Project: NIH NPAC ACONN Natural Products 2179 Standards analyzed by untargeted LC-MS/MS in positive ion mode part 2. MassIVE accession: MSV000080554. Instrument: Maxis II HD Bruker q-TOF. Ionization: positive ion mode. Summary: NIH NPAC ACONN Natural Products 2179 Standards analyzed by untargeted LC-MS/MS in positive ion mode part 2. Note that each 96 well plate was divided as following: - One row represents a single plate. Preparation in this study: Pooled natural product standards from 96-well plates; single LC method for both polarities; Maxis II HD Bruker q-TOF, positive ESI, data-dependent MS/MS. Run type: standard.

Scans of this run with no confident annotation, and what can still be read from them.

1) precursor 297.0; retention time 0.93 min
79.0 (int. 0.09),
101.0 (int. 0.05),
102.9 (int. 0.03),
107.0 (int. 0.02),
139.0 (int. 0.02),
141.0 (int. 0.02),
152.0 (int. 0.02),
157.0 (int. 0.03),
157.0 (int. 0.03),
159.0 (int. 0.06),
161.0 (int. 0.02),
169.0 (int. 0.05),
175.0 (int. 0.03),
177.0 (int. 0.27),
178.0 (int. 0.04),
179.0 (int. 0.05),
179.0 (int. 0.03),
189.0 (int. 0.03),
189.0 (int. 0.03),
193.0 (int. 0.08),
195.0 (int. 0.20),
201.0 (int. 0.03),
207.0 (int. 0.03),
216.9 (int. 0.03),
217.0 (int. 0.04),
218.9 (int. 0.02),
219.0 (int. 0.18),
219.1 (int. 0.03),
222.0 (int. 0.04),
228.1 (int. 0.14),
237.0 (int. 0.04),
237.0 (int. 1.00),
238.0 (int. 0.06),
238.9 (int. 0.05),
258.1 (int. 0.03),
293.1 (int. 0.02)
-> Likely inorganic or metal-containing ion. A better scan would help confirm this.

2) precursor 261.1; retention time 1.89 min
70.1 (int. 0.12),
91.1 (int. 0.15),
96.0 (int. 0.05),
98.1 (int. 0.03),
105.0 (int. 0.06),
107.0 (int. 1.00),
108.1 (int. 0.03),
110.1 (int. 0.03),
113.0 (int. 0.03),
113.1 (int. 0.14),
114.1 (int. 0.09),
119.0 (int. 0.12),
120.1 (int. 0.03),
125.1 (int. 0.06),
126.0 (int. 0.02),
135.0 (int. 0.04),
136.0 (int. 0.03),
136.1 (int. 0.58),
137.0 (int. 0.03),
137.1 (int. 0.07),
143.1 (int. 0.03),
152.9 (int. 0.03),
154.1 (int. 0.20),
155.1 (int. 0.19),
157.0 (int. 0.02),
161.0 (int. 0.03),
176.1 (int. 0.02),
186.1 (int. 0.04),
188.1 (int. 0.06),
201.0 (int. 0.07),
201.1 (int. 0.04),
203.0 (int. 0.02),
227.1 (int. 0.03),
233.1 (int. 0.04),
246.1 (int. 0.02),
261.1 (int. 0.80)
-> Likely cyclo(tyrosyl-prolyl), O=C1NC(Cc2ccc(O)cc2)C(=O)N2CCCC12 or a close isomer (C14H16N2O3, [M+H]+). Class: Carboxylic acids and derivatives.
Structure candidates for C14H16N2O3 [M+H]+, most likely first: cyclo(tyrosyl-prolyl), O=C1NC(Cc2ccc(O)cc2)C(=O)N2CCCC12 (84%); not listed (16%)

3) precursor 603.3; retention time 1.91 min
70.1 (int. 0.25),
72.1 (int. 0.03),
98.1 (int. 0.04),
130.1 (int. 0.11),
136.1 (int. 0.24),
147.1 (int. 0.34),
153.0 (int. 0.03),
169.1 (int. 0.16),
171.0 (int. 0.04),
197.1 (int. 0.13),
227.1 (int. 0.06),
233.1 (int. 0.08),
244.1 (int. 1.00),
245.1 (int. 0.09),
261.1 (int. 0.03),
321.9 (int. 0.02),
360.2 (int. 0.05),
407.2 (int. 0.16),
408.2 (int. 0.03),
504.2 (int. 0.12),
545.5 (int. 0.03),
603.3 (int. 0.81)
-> Likely CC(C)C(N)C(=O)N1CCCC1C(=O)NC(Cc1ccc(O)cc1)C(=O)N1CCCC1C(=O)NC(CCC(N)=O)C(=O)O or a close isomer (C29H42N6O8, [M+H]+). Class: Polypeptides.
Structure candidates for C29H42N6O8 [M+H]+, most likely first: CC(C)C(N)C(=O)N1CCCC1C(=O)NC(Cc1ccc(O)cc1)C(=O)N1CCCC1C(=O)NC(CCC(N)=O)C(=O)O (78%); not listed (22%)

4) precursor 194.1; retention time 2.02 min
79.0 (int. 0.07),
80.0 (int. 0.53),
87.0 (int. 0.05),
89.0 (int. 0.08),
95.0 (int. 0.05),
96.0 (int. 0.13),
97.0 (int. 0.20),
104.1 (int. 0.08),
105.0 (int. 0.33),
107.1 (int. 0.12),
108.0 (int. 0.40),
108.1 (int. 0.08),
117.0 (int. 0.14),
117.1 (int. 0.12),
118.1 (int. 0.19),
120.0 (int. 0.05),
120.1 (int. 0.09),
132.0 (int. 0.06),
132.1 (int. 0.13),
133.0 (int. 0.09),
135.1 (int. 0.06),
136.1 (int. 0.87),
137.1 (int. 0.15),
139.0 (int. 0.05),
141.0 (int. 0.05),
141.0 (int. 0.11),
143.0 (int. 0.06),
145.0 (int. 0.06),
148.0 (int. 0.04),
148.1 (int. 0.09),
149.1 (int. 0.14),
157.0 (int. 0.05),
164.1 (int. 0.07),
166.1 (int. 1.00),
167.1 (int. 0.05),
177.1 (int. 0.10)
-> Tentative composition C10H12NO3+.

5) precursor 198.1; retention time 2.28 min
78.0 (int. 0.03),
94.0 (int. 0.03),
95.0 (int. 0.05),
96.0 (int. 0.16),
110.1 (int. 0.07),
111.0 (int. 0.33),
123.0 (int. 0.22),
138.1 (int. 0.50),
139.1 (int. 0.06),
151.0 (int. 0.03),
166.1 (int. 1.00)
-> C9H12NO4+; most likely C9H11NO4 as [M+H]+. No structure assigned.

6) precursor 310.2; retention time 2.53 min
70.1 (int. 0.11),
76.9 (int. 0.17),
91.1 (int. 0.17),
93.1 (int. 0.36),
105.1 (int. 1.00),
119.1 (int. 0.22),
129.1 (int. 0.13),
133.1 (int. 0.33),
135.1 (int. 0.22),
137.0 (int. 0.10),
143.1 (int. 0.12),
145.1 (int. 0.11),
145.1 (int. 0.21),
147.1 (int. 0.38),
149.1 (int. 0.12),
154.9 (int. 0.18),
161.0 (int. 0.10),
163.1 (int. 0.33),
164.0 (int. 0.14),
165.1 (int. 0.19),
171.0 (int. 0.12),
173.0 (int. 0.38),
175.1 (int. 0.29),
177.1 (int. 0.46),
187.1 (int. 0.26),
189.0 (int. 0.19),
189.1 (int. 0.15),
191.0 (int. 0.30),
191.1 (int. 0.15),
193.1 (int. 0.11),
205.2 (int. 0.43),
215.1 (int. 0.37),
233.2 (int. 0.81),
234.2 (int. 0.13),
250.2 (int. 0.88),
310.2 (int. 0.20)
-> Tentative composition C17H28NO4+.

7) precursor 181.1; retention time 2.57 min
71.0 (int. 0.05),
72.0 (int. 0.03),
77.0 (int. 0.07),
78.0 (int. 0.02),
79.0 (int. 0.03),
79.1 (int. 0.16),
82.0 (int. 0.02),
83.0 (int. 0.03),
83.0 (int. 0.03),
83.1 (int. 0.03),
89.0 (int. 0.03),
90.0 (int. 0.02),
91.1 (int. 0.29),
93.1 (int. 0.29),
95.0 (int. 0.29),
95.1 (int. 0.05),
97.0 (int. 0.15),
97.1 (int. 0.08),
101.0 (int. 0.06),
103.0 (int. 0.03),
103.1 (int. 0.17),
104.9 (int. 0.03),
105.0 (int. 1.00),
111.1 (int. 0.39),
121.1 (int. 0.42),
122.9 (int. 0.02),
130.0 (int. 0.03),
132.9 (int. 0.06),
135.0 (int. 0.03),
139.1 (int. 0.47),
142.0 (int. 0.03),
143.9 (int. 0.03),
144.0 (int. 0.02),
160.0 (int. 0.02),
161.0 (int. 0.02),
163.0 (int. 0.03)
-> C10H13O3+; most likely C10H12O3 as [M+H]+. No structure assigned.

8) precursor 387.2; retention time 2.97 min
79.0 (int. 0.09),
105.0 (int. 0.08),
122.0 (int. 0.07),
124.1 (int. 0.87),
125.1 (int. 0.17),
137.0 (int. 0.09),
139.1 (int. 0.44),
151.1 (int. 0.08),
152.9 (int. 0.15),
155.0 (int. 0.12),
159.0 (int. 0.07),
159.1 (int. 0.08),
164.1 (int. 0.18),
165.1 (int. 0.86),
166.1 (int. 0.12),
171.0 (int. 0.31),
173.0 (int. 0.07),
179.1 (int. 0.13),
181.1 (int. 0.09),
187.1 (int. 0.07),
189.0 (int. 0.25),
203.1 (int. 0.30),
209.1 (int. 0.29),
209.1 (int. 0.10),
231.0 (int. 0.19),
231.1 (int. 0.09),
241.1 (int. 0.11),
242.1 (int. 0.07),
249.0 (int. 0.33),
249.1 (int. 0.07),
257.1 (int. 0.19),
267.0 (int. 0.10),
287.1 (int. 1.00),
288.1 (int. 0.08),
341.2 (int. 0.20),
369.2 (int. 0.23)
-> Tentative composition C22H27O6+. A better scan would help confirm this.
Structure candidates for C22H28O7 [M+H-H2O]+, most likely first: Fragransin B2, COc1cc(C2OC(c3cc(OC)c(O)c(OC)c3)C(C)C2C)cc(OC)c1O (30%); not listed (70%)

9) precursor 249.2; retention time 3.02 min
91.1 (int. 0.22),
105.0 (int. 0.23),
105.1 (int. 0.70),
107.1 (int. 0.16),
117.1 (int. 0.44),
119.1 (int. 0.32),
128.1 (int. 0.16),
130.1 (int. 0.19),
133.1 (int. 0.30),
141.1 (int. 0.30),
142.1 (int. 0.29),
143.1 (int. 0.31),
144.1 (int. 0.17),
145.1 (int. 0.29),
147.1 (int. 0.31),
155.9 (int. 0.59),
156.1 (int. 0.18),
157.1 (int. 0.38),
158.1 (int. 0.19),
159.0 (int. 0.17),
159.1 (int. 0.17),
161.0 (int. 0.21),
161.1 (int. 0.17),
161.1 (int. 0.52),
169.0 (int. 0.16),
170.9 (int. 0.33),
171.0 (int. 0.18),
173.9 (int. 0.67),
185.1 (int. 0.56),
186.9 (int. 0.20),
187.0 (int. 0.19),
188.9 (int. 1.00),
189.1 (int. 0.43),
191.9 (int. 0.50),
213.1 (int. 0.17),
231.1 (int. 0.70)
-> Tentative composition C15H21O3+.

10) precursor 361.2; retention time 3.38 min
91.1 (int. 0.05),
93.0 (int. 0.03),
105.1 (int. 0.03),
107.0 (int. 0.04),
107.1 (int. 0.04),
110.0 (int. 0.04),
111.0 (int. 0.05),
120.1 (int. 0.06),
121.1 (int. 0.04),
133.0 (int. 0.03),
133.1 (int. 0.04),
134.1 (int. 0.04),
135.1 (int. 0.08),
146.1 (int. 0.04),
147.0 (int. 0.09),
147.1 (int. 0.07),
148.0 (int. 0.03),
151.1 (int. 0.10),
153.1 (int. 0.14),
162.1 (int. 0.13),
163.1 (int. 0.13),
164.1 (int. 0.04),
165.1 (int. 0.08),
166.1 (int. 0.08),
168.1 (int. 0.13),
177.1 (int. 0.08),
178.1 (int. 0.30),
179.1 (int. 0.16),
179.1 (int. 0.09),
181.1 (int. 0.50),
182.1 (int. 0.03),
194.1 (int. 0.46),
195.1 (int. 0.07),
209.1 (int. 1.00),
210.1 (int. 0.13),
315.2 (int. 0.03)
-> [M+H]+ of C20H24O6; a weak lead is COc1cc(C=O)ccc1OC(C)Cc1cc(OC)c(OC)c(OC)c1 or something close to it. Class: Benzene and substituted derivatives.
Structure candidates for C20H24O6 [M+H]+, most likely first: COc1cc(C=O)ccc1OC(C)Cc1cc(OC)c(OC)c(OC)c1 (44%); not listed (56%)

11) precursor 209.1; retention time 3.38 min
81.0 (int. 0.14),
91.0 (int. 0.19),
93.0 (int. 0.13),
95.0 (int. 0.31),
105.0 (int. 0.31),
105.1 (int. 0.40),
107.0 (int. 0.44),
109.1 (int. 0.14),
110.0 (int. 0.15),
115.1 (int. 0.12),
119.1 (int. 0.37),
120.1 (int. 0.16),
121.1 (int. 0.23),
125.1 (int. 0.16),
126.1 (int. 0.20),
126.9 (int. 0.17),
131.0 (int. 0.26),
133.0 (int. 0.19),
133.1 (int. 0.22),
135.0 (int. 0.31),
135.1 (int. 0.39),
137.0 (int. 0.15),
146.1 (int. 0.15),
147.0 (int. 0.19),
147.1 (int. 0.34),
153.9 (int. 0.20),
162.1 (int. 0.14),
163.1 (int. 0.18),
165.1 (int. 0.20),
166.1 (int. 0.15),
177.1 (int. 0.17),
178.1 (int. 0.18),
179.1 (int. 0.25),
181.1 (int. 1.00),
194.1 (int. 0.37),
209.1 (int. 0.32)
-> Tentative composition C12H17O3+.
Structure candidates for C12H16O3 [M+H]+, most likely first: Elemicin, C=CCc1cc(OC)c(OC)c(OC)c1 (27%); alpha-Asarone, CC=Cc1cc(OC)c(OC)cc1OC (16%); Isoelemicin, CC=Cc1cc(OC)c(OC)c(OC)c1 (15%); not listed (42%)

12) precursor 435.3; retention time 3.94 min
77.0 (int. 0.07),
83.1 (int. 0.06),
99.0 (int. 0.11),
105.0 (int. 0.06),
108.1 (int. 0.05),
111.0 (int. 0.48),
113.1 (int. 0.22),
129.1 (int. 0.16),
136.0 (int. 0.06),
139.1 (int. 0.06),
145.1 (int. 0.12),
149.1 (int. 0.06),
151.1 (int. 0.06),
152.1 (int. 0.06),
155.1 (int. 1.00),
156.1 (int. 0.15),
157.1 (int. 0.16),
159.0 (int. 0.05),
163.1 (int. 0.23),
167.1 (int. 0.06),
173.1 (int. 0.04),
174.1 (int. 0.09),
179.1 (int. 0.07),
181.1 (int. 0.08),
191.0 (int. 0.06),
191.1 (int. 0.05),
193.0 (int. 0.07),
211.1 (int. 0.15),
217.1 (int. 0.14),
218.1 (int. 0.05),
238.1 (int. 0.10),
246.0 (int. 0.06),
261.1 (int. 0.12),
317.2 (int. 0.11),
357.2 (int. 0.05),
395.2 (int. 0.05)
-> Tentative composition C22H43O8+.

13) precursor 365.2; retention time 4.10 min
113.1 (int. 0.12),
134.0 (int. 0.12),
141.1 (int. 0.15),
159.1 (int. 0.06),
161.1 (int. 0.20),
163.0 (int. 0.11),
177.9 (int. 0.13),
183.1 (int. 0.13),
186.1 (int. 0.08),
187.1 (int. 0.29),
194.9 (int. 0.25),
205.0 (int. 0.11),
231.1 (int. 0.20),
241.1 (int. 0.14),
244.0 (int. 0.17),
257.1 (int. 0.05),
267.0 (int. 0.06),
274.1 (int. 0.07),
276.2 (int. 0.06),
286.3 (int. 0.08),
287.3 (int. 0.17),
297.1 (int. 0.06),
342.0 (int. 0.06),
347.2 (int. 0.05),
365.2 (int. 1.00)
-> Tentative composition C21H26NaO4+. Another ion of the same compound would help confirm this.

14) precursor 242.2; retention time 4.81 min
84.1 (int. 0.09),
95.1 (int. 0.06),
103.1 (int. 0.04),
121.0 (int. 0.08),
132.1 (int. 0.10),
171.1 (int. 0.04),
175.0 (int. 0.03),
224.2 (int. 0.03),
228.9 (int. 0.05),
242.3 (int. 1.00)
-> Tentative composition C15H32NO+.

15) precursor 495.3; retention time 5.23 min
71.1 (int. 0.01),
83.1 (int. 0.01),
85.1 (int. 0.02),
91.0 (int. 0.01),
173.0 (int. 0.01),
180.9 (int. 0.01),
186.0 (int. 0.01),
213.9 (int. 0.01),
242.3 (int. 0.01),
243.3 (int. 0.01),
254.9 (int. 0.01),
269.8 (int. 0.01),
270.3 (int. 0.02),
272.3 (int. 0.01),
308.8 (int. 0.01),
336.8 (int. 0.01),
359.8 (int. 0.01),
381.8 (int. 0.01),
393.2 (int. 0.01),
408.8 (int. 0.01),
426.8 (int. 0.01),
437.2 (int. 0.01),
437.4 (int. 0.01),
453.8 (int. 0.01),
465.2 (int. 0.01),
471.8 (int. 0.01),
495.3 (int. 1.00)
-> Ion formula C29H45NaO3P+; adduct and structure open. Another ion of the same compound would help confirm this.
